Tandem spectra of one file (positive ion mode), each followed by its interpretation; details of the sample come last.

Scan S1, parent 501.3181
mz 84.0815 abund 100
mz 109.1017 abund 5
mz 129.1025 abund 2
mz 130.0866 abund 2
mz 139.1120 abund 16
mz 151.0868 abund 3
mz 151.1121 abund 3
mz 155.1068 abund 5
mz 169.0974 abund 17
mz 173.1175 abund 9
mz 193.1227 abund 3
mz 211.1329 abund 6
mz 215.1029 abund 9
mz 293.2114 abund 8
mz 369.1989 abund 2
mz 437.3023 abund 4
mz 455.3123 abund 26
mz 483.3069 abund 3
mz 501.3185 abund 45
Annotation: Precursor loses CH2O2 to 455.3123. Candidate ion formulas, none certain: C25H45N2O8+ 0.89. Top candidate: [M+H]+ of C25H44N2O8. Under C25H45N2O8+: main product ions: 455.3123 C24H43N2O6+, 437.3023 C24H41N2O5+, 293.2114 C18H29O3+, 215.1029 C9H15N2O4+, 211.1329 C12H19O3+, 173.1175 C9H17O3+, 169.0974 C8H13N2O2+, 155.1068 C9H15O2+, 139.1120 C9H15O+, 109.1017 C8H13+, 84.0815 C5H10N+. Retention 365 s.

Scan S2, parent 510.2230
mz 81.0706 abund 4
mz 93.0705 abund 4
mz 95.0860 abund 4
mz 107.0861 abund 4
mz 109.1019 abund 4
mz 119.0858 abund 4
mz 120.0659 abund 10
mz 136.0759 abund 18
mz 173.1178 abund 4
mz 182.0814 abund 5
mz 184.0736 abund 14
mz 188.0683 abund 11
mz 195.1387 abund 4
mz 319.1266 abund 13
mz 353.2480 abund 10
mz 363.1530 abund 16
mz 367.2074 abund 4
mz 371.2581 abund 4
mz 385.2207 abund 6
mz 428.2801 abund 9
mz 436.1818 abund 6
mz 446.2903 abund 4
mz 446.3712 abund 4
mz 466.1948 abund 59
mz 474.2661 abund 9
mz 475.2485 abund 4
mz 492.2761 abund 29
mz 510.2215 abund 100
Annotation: By mass alone: 173.1178 C9H17O3+, 120.0659 C4H10NO3+, 119.0858 C9H11+, 109.1019 C8H13+, 107.0861 C8H11+, 95.0860 C7H11+, 93.0705 C7H9+, 81.0706 C6H9+. Retention 368 s.

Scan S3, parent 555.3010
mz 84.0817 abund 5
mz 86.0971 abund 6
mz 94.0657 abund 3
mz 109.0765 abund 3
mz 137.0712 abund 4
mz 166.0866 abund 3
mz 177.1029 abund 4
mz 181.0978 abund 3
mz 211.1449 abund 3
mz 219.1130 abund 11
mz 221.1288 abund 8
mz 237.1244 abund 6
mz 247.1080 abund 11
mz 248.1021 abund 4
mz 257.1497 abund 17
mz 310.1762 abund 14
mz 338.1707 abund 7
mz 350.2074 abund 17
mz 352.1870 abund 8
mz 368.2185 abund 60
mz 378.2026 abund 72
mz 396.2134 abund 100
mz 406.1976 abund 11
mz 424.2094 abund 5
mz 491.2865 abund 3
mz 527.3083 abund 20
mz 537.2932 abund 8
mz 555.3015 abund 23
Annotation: Precursor loses CO to 527.3083. By mass alone: 86.0971 C5H12N+, 84.0817 C5H10N+. Candidate ion formulas, none certain: C26H43N4O9+ 0.10. Retention 366 s.

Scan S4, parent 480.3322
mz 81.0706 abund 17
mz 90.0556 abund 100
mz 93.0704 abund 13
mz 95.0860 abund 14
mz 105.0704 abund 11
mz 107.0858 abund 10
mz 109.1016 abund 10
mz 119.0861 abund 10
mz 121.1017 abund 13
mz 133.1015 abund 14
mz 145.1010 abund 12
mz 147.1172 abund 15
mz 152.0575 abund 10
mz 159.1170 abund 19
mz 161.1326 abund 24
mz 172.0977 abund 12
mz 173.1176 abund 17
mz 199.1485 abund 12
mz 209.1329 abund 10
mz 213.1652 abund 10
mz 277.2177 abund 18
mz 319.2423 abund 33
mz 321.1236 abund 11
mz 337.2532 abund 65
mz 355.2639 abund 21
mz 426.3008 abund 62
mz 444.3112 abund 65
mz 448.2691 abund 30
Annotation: Likely Ala-CA, CC(NC(=O)CCC(C)C1CCC2C3C(O)CC4CC(O)CCC4(C)C3CC(O)C12C)C(=O)O or a close isomer (C27H45NO6, [M+H]+). Likely class: Steroids and steroid derivatives. Retention 370 s.
Ranked candidates for C27H45NO6 [M+H]+: Ala-CA, CC(NC(=O)CCC(C)C1CCC2C3C(O)CC4CC(O)CCC4(C)C3CC(O)C12C)C(=O)O (16%) | CC(CCC(=O)NCCC(=O)O)C1CCC2C3C(O)CC4CC(O)CCC4(C)C3CC(O)C12C (3%) | none of these (81%)
Annotated peaks: 444.3112 = C27H42NO4+ | 426.3008 = C27H40NO3+ | 355.2639 = C24H35O2+ | 337.2532 = C24H33O+ | 319.2423 = C24H31+ | 277.2177 = C18H29O2+ | 213.1652 = C16H21+ | 209.1329 = C16H17+ | 199.1485 = C15H19+ | 173.1176 = C9H17O3+ | 172.0977 = C8H14NO3+ | 161.1326 = C12H17+ | 159.1170 = C12H15+ | 147.1172 = C11H15+ | 145.1010 = C11H13+ | 133.1015 = C10H13+ | 121.1017 = C9H13+ | 119.0861 = C9H11+ | 109.1016 = C8H13+ | 107.0858 = C8H11+ | 105.0704 = C8H9+ | 95.0860 = C7H11+ | 93.0704 = C7H9+ | 90.0556 = C3H8NO2+ | 81.0706 = C6H9+

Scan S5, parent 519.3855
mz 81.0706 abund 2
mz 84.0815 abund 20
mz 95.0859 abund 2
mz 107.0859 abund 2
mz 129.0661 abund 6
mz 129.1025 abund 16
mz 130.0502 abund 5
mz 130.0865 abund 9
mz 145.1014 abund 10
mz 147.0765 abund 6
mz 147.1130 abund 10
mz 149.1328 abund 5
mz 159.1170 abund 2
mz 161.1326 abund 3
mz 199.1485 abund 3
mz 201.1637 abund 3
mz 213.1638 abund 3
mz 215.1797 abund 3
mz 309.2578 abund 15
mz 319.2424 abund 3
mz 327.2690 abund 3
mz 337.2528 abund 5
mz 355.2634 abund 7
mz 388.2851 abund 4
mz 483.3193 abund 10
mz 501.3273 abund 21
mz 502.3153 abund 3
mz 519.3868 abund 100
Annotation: By mass alone: 161.1326 C12H17+, 159.1170 C12H15+, 149.1328 C11H17+, 147.1130 C6H15N2O2+, 147.0765 C5H11N2O3+, 145.1014 C11H13+, 130.0502 C5H8NO3+, 129.1025 C6H13N2O+, 129.0661 C5H9N2O2+, 107.0859 C8H11+, 95.0859 C7H11+, 84.0815 C5H10N+, 81.0706 C6H9+. Possible markers: 84.0815 (lysine or pipecolate immonium). Retention 368 s.

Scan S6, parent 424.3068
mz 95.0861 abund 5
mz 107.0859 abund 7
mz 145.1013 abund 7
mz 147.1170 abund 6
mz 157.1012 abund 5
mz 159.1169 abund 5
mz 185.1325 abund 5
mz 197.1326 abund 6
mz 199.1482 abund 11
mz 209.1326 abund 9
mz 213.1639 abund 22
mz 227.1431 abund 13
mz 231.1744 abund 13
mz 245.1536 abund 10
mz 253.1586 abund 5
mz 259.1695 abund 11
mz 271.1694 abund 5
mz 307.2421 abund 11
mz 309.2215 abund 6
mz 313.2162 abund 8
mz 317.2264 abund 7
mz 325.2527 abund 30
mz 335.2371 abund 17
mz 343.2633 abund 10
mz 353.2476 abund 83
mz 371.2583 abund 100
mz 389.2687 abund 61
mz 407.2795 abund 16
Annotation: Likely 3-alpha-7-beta-12-keto, CC(CCC(=O)O)C1CCC2C3C(O)CC4CC(O)CCC4(C)C3CC(=O)C12C or a close isomer (C24H38O5, [M+NH4]+). Likely class: Steroids and steroid derivatives. Retention 365 s.
Ranked candidates for C24H38O5 [M+NH4]+: 3-alpha-7-beta-12-keto, CC(CCC(=O)O)C1CCC2C3C(O)CC4CC(O)CCC4(C)C3CC(=O)C12C (33%) | CC(CCC(=O)O)C1CCC2C3C(=O)C(O)C4CC(O)CCC4(C)C3CCC12C (5%) | 3alpha,12beta-Dihydroxy-11-oxo-5beta-cholan-24-oic Acid, CC(CCC(=O)O)C1CCC2C3CCC4CC(O)CCC4(C)C3C(=O)C(O)C12C (4%) | CC(CCC(=O)O)C1CCC2C3OC(=O)CC4CC(O)CCC4(C)C3CCC12C (3%) | CC(CCC(=O)O)C1CC(=O)C2C3CCC4CC(O)CCC4(C)C3CC(O)C12C (3%) | none of these (52%)
Annotated peaks: 407.2795 = C24H39O5+ | 389.2687 = C24H37O4+ | 371.2583 = C24H35O3+ | 353.2476 = C24H33O2+ | 343.2633 = C23H35O2+ | 335.2371 = C24H31O+ | 325.2527 = C23H33O+ | 313.2162 = C21H29O2+ | 309.2215 = C22H29O+ | 307.2421 = C23H31+ | 231.1744 = C16H23O+ | 227.1431 = C16H19O+ | 213.1639 = C16H21+ | 209.1326 = C16H17+ | 199.1482 = C15H19+ | 197.1326 = C15H17+ | 185.1325 = C14H17+ | 159.1169 = C12H15+ | 157.1012 = C12H13+ | 147.1170 = C11H15+ | 145.1013 = C11H13+ | 107.0859 = C8H11+ | 95.0861 = C7H11+

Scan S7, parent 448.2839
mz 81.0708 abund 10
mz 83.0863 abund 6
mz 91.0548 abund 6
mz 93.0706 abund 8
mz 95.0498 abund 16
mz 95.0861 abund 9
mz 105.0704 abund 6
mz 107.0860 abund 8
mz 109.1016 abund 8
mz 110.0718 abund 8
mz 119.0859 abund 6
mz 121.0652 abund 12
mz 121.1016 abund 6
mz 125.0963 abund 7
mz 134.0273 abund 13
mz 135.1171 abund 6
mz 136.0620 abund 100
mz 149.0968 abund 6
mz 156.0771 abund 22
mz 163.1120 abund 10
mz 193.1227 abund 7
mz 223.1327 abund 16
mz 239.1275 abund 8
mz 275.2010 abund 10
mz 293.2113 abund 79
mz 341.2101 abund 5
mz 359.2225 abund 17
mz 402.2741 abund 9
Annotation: By mass alone: 156.0771 C6H10N3O2+, 149.0968 C10H13O+, 135.1171 C10H15+, 121.1016 C9H13+, 121.0652 C8H9O+, 119.0859 C9H11+, 109.1016 C8H13+, 107.0860 C8H11+, 105.0704 C8H9+, 95.0861 C7H11+, 95.0498 C6H7O+, 93.0706 C7H9+, 91.0548 C7H7+, 83.0863 C6H11+, 81.0708 C6H9+. Retention 371 s.

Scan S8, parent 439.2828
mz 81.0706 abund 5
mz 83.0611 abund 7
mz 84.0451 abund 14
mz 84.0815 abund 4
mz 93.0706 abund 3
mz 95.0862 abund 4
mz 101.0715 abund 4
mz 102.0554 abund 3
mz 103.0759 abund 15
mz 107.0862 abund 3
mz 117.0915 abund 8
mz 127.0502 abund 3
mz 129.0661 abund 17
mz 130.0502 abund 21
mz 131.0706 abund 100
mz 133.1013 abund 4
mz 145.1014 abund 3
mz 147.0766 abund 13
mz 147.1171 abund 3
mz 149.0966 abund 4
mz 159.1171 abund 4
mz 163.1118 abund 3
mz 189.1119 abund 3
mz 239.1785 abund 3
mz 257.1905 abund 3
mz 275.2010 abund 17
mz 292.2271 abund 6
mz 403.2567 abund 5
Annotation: By mass alone: 147.0766 C5H11N2O3+, 131.0706 C6H11O3+, 130.0502 C5H8NO3+, 129.0661 C5H9N2O2+, 117.0915 C6H13O2+, 103.0759 C5H11O2+, 84.0451 C4H6NO+, 83.0611 C4H7N2+. Candidate ion formulas, none certain: C23H39N2O6+ 0.10. Retention 361 s.

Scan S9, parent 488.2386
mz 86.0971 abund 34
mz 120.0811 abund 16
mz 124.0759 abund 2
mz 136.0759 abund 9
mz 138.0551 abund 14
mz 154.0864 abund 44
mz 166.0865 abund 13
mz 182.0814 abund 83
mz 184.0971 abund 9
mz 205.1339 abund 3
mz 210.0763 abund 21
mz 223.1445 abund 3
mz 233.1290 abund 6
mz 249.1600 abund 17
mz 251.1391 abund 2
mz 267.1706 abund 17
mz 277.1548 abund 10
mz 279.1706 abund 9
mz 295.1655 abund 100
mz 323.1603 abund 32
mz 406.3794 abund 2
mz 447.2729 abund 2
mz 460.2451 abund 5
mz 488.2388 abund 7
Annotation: By mass alone: 120.0811 C8H10N+, 86.0971 C5H12N+. Possible markers: 120.0811 (phenylalanine immonium), 86.0971 (leucine or isoleucine immonium). Candidate ion formulas, none certain: C25H34N3O7+ 0.39. Retention 368 s.

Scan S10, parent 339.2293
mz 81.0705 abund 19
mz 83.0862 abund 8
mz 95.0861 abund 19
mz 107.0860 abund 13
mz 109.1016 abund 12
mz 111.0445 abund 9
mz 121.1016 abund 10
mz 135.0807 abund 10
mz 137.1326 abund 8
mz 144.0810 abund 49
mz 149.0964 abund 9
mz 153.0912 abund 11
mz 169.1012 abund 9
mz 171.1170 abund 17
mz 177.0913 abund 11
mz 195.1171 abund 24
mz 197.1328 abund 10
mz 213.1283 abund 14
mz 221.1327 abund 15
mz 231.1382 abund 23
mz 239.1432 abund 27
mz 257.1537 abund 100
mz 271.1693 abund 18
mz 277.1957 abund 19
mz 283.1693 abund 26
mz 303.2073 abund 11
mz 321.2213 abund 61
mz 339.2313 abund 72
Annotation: Precursor loses 2 H2O to 303.2073. By mass alone: 171.1170 C13H15+, 137.1326 C10H17+, 135.0807 C9H11O+, 121.1016 C9H13+, 111.0445 C6H7O2+, 109.1016 C8H13+, 107.0860 C8H11+, 95.0861 C7H11+, 83.0862 C6H11+, 81.0705 C6H9+. Retention 371 s.

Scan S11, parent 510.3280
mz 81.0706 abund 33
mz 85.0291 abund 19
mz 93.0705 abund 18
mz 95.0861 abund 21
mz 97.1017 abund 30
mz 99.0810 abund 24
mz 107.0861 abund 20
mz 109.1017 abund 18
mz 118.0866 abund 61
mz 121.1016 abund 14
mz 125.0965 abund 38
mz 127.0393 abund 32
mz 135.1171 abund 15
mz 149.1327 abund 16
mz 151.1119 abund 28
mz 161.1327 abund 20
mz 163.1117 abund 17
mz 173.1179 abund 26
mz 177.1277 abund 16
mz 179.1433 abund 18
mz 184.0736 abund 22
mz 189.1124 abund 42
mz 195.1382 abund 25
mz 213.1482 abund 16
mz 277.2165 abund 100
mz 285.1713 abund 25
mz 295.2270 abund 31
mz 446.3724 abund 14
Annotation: The ion is C24H48NO10+. This scan alone may not settle the call. Retention 361 s.
Annotated peaks: 277.2165 = C18H29O2+ | 213.1482 = C12H21O3+ | 195.1382 = C12H19O2+ | 189.1124 = C9H17O4+ | 184.0736 = C9H12O4+• | 179.1433 = C12H19O+ | 177.1277 = C12H17O+ | 173.1179 = C9H17O3+ | 163.1117 = C11H15O+ | 161.1327 = C12H17+ | 151.1119 = C10H15O+ | 149.1327 = C11H17+ | 135.1171 = C10H15+ | 127.0393 = C6H7O3+ | 125.0965 = C8H13O+ | 121.1016 = C9H13+ | 109.1017 = C8H13+ | 107.0861 = C8H11+ | 99.0810 = C6H11O+ | 97.1017 = C7H13+ | 95.0861 = C7H11+ | 93.0705 = C7H9+ | 85.0291 = C4H5O2+ | 81.0706 = C6H9+

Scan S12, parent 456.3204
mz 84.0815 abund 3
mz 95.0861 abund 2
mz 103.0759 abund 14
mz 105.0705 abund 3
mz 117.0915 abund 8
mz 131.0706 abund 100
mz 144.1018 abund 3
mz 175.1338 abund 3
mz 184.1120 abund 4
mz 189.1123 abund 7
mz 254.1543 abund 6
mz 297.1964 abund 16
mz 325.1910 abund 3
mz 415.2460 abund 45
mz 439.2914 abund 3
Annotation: By mass alone: 131.0706 C6H11O3+, 117.0915 C6H13O2+, 103.0759 C5H11O2+. Retention 371 s.

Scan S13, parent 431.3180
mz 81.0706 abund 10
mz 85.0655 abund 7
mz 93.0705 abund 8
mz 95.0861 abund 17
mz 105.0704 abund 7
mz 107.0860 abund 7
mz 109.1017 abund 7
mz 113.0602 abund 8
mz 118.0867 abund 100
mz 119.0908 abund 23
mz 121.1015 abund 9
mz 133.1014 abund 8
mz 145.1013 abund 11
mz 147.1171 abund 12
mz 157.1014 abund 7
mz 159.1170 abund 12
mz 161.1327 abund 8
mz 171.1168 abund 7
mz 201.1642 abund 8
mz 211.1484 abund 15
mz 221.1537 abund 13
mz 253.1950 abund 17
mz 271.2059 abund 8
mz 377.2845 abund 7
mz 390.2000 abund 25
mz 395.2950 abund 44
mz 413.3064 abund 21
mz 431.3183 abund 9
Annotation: Best ion formula, uncertain: C27H43O4+. This ion alone may not settle the call. Retention 362 s.
Annotated peaks: 431.3183 = C27H43O4+ precursor | 413.3064 = C27H41O3+ | 395.2950 = C27H39O2+ | 377.2845 = C27H37O+ | 271.2059 = C19H27O+ | 253.1950 = C19H25+ | 221.1537 = C14H21O2+ | 211.1484 = C16H19+ | 201.1642 = C15H21+ | 171.1168 = C13H15+ | 161.1327 = C12H17+ | 159.1170 = C12H15+ | 157.1014 = C12H13+ | 147.1171 = C11H15+ | 145.1013 = C11H13+ | 133.1014 = C10H13+ | 121.1015 = C9H13+ | 113.0602 = C6H9O2+ | 109.1017 = C8H13+ | 107.0860 = C8H11+ | 105.0704 = C8H9+ | 95.0861 = C7H11+ | 93.0705 = C7H9+ | 85.0655 = C5H9O+ | 81.0706 = C6H9+

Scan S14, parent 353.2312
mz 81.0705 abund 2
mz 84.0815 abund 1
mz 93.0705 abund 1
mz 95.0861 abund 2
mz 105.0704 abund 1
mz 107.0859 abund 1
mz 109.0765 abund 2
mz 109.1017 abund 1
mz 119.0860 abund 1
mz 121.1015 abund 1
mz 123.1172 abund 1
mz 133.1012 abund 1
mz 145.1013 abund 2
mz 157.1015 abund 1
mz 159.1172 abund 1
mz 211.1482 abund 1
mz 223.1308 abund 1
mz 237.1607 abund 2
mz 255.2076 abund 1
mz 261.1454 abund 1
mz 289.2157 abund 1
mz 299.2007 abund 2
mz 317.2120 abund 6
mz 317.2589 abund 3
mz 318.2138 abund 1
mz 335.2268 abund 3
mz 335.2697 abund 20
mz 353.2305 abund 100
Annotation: Precursor loses 3 H2O to 299.2007. By mass alone: 159.1172 C12H15+, 157.1015 C12H13+, 145.1013 C11H13+, 133.1012 C10H13+, 123.1172 C9H15+, 121.1015 C9H13+, 119.0860 C9H11+, 109.1017 C8H13+, 109.0765 C6H9N2+, 107.0859 C8H11+, 105.0704 C8H9+, 95.0861 C7H11+, 93.0705 C7H9+, 84.0815 C5H10N+, 81.0705 C6H9+. Retention 367 s.

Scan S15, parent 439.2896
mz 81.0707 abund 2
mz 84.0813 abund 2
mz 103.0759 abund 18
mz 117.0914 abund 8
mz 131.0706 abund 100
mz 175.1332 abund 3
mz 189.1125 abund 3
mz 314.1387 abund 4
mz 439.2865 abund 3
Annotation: C21H43O9+; most likely C21H42O9 as [M+H]+. No structure assigned. Likely class: Organooxygen compounds. Retention 364 s.
Ranked candidates for C21H42O9 [M+H]+: CC(O)COC(C)COC(C)COC(C)COC(C)COC(C)COC(C)C(=O)O (in silico) (15%) | CC(O)COC(C)COC(C)COC(C)COC(C)COC(C)COCCC(=O)O (9%) | none of these (76%)
Annotated peaks: 439.2865 = C21H43O9+ precursor | 131.0706 = C6H11O3+ | 117.0914 = C6H13O2+ | 103.0759 = C5H11O2+

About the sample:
Sample origin: Mus musculus
MS platform: Q Exactive
Study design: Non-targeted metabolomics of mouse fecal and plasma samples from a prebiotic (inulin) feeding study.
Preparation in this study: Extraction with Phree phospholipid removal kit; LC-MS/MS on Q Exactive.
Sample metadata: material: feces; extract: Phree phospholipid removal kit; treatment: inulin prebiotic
Dataset: Plasma and Fecal Samples
Repository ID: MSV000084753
